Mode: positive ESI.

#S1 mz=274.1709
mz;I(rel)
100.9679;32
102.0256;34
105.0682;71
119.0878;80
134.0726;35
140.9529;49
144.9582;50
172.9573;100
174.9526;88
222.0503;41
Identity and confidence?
Formula: undetermined. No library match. Retention 932 s.

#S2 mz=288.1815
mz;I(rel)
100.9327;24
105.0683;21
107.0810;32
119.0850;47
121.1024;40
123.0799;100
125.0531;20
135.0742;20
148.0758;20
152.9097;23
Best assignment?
Best ion formula, uncertain: C14H26NO5+. Much of the strong signal is not assigned to this ion. Retention 931 s.

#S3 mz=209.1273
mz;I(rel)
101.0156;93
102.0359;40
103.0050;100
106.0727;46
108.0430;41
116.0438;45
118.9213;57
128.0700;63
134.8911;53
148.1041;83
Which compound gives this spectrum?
Formula: undetermined. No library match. Retention 936 s.

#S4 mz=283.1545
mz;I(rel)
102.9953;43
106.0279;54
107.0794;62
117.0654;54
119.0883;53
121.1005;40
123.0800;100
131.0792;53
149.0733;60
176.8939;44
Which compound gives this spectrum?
C15H23O5+; most likely C15H22O5 as [M+H]+. No structure assigned. Much of the strong signal is not assigned to this ion. Retention 937 s.

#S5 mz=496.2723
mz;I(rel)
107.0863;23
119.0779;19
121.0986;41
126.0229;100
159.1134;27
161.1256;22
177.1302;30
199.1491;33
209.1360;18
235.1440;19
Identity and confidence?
Best ion formula, uncertain: C26H42NO6S+. A better scan would help confirm this. Estimated probability 0.51. Retention 935 s.
Peak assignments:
- 107.0863 C8H11+
- 126.0229 C2H8NO3S+
- 177.1302 C9H21OS+
- 199.1491 C15H19+
- 209.1360 C13H21S+

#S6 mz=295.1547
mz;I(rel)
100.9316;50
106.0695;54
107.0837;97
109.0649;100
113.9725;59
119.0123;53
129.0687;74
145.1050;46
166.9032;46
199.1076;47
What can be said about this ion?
C16H23O5+; most likely C16H22O5 as [M+H]+. No structure assigned. Much of the strong signal is not assigned to this ion. Retention 930 s.

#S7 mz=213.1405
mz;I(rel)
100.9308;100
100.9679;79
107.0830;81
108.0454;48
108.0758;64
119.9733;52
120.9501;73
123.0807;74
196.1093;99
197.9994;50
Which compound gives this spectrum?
Formula: undetermined. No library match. Retention 927 s.

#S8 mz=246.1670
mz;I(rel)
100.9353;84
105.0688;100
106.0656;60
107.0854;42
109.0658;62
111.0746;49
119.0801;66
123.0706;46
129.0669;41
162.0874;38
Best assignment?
Formula: undetermined. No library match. Retention 928 s.

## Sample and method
Listed for the study as a whole: rat, mouse
Mass spectrometer: 6530 QTOF/MS
Preparation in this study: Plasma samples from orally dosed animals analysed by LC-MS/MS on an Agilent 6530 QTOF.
Time: 2 h
Material: plasma
Dataset: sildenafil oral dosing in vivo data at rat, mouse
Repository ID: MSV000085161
